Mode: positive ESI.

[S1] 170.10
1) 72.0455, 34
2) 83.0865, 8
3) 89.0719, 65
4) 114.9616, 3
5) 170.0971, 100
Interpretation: Fragments with one fitting formula: 83.0865 C6H11+. RT = 42.0 min

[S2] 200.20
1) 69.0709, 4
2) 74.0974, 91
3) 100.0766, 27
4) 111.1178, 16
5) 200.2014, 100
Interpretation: Fragments with one fitting formula: 111.1178 C8H15+, 100.0766 C5H10NO+, 74.0974 C4H12N+. RT = 41.6 min

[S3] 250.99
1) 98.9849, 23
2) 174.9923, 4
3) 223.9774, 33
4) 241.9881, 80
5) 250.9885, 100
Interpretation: Likely inorganic or metal-containing ion. RT = 41.7 min

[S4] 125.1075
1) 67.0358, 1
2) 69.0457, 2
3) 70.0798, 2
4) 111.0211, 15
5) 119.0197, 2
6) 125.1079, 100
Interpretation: Fragments with one fitting formula: 69.0457 C3H5N2+. RT = 41.6 min

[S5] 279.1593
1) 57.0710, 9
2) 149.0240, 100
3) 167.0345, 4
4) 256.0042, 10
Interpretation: Unassigned. RT = 41.8 min

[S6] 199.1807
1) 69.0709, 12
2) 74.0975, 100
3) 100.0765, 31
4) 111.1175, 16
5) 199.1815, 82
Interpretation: Fragments with one fitting formula: 111.1175 C8H15+, 100.0765 C5H10NO+, 74.0975 C4H12N+, 69.0709 C5H9+. RT = 41.4 min

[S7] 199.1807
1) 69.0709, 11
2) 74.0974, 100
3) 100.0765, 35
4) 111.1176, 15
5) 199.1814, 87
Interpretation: Fragments with one fitting formula: 111.1176 C8H15+, 100.0765 C5H10NO+, 74.0974 C4H12N+. RT = 41.9 min

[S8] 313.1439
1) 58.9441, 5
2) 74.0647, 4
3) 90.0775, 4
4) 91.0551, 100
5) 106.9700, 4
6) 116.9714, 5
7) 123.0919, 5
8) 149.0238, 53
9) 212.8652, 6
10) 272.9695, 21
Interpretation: Fragments with one fitting formula: 123.0919 C7H11N2+, 91.0551 C7H7+. RT = 41.5 min

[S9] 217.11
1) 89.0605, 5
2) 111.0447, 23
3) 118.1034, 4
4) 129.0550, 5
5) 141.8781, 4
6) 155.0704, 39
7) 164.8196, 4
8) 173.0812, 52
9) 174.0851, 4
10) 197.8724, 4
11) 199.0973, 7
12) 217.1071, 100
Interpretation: No annotation. RT = 41.7 min

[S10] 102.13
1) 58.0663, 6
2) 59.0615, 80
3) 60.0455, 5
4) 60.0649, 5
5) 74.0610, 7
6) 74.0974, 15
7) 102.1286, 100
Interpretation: Fragments with one fitting formula: 74.0974 C4H12N+. RT = 41.4 min

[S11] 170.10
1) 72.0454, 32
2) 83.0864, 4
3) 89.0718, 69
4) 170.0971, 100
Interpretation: Fragments with one fitting formula: 83.0864 C6H11+. RT = 41.5 min

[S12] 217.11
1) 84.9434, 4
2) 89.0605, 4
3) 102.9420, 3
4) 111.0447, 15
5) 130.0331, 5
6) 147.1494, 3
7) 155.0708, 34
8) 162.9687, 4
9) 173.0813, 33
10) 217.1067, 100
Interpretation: Unassigned. RT = 41.3 min

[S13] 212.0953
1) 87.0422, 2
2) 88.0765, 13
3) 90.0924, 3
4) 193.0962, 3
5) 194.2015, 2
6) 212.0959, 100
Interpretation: Fragments with one fitting formula: 90.0924 C4H12NO+, 88.0765 C4H10NO+. RT = 42.0 min

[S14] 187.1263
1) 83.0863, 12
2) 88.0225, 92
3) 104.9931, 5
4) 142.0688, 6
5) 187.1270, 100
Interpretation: Fragments with one fitting formula: 83.0863 C6H11+. RT = 41.7 min

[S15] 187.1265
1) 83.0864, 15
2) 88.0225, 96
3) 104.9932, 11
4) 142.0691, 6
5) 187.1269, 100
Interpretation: Fragments with one fitting formula: 83.0864 C6H11+. RT = 42.0 min

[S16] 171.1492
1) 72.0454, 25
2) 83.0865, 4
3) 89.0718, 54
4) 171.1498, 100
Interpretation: Fragments with one fitting formula: 89.0718 C3H9N2O+, 83.0865 C6H11+, 72.0454 C3H6NO+. RT = 41.8 min

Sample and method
Sample origin: Sphingomonas_sp
Instrument: Q Exactive
Preparation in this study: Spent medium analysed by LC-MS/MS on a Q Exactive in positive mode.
Strain: URHD0057
Method: Q Exactive, positive mode, LC-MS/MS
Treatment: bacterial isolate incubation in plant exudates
Material: spent medium
Data set: Avena isolates exudates uptake
